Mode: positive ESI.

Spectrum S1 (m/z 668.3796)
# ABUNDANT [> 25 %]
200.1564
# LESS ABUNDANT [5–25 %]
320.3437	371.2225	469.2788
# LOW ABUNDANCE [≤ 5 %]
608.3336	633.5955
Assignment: Candidate ion formulas, none certain: C38H54NO9+ (score 0.41, explains 94%). RT 820 s.

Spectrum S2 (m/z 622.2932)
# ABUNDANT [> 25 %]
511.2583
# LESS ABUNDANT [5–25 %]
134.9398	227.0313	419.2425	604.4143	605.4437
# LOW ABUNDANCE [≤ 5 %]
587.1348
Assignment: Composition C36H45ClNO6+; not identified further. This scan alone may not settle the call. RT 823 s.

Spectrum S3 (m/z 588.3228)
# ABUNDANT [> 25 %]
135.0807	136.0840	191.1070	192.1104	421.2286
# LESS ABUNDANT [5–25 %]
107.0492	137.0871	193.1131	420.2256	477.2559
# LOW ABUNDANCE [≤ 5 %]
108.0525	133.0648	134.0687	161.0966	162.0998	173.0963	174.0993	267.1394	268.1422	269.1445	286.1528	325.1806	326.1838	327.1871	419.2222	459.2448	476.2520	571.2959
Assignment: Low-mass fragments fit 135.0807 C9H11O+, 107.0492 C7H7O+. RT 824 s.

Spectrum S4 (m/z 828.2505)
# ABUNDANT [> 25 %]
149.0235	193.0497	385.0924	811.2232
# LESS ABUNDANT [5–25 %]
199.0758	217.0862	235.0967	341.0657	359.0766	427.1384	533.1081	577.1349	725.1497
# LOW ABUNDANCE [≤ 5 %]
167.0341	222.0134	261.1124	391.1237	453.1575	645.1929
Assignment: Ion C43H42NO16+, likely [M+NH4]+ of C43H38O16; structure open. Confidence 0.82. RT 838 s.

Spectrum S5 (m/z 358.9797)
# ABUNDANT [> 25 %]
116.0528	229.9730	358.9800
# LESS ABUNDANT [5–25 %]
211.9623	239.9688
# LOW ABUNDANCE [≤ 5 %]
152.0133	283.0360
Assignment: Likely aluminium adduct ion: AlC15H8O7S+. Confidence 0.62. RT 858 s.

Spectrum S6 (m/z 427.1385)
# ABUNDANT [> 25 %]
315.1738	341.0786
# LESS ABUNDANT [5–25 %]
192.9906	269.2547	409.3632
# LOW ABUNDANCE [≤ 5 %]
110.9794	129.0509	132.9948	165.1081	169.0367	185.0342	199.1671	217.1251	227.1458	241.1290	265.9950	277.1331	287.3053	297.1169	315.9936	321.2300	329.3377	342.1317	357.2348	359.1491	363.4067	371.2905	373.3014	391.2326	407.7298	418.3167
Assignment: Ion formula probably C23H23O8+. This scan alone may not settle the call. RT 860 s.

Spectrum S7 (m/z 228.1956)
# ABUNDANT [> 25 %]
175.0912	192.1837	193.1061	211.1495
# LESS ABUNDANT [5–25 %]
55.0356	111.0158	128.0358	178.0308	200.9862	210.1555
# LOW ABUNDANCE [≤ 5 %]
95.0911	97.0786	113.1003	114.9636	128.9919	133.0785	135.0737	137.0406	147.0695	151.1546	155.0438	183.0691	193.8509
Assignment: Composition C13H26NO2+; not identified further. This scan alone may not settle the call. Some main peaks are unassigned, so the spectrum may be mixed. RT 863 s.

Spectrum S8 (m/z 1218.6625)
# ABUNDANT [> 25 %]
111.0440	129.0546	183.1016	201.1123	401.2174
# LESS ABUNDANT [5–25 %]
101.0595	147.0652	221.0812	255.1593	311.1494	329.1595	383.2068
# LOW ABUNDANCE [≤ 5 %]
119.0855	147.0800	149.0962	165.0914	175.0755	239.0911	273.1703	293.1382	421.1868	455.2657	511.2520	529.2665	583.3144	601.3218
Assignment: Low-mass fragments fit 129.0546 C6H9O3+, 111.0440 C6H7O2+, 101.0595 C5H9O2+. RT 864 s.

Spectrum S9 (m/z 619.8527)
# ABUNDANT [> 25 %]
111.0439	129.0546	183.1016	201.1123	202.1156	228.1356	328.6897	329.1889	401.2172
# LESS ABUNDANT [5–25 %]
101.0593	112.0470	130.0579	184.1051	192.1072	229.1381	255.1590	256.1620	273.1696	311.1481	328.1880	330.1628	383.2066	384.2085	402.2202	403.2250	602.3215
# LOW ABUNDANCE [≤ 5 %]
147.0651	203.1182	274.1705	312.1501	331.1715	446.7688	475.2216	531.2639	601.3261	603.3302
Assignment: Low-mass fragments fit 129.0546 C6H9O3+, 111.0439 C6H7O2+. RT 865 s.

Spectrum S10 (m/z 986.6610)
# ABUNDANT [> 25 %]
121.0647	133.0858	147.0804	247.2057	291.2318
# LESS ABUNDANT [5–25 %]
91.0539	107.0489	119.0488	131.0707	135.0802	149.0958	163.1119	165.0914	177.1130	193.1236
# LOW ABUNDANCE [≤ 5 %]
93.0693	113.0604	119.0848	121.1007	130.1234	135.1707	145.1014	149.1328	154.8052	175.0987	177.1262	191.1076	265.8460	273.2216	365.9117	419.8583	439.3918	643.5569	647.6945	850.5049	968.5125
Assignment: [M+NH4]+ of C49H92O18; best candidate, uncertain: CCCCCCCCCc1ccc(OCCOCCOCCOCCOCCOCCOCCOCCOCCOCCOCCOCCOCCOCCOCCOCCOCCO)cc1. Confidence 0.58. RT 874 s.
Candidates for C49H92O18 [M+NH4]+, with the chance of each: CCCCCCCCCc1ccc(OCCOCCOCCOCCOCCOCCOCCOCCOCCOCCOCCOCCOCCOCCOCCOCCOCCO)cc1: 0.58 | none of these: 0.42

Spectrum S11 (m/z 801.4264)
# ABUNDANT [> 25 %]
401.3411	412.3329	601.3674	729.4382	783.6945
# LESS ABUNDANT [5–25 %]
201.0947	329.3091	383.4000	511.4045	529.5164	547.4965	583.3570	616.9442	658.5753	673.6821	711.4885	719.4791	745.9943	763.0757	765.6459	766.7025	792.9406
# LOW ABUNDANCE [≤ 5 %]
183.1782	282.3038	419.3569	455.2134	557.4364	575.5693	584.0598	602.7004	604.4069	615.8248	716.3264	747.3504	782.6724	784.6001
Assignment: Ion formula probably C40H65O16+. This scan alone may not settle the call. RT 876 s.

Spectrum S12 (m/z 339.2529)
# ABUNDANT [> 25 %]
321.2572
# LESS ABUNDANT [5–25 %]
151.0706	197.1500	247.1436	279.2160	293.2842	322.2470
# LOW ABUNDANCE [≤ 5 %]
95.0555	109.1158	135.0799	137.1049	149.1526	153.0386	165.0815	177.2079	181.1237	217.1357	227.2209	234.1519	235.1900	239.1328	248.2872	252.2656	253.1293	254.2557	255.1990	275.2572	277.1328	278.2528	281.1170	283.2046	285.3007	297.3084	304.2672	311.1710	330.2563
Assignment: Ion formula probably C20H35O4+. This ion alone may not settle the call. Some main peaks are unassigned, so the spectrum may be mixed. RT 893 s.

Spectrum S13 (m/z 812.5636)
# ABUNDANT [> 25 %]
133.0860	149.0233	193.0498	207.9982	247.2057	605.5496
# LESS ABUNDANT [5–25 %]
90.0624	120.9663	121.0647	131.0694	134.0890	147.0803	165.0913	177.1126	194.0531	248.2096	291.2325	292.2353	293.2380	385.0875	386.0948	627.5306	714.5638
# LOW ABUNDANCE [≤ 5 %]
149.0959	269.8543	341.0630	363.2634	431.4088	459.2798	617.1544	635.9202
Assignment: Low-mass fragments fit 165.0913 C10H13O2+, 133.0860 C6H13O3+, 121.0647 C8H9O+. Possible markers: 133.0860 (polyethylene glycol unit). RT 919 s.

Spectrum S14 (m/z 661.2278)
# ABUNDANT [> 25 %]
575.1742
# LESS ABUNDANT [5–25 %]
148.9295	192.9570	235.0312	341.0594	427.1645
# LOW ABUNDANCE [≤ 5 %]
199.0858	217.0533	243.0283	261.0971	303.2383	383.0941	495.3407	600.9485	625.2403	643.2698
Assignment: Ion formula probably C36H37O12+. This scan alone may not settle the call. RT 923 s.

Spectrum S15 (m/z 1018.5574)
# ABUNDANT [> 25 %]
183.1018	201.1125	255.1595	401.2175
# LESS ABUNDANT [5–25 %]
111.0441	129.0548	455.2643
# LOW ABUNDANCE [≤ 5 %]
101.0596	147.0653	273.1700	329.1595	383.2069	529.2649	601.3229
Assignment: Ion C50H84NO20+, likely [M+NH4]+ of C50H80O20; structure open. Confidence 0.86. RT 931 s.
Candidates for C50H80O20 [M+NH4]+, with the chance of each: O=C1CCCCC(=O)OCCCCOC(=O)CCCCC(=O)OCCCCOC(=O)CCCCC(=O)OCCCCOC(=O)CCCCC(=O)OCCCCOC(=O)CCCCC(=O)OCCCCO1: 0.13 | none of these: 0.87

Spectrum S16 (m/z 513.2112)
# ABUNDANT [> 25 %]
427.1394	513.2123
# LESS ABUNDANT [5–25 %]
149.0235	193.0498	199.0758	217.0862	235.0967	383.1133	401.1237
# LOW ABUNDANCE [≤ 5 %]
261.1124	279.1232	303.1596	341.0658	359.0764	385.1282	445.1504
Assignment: Ion formula probably C28H33O9+. Confidence 0.56. RT 947 s.

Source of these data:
Organism: Homo sapiens
MS platform: LTQ Orbitrap Velos
Material: Calu-3 2B4 cells
Method: lipidomics, positive mode
Time: 12 hours
Treatment: icMERS-CoV infection
Title: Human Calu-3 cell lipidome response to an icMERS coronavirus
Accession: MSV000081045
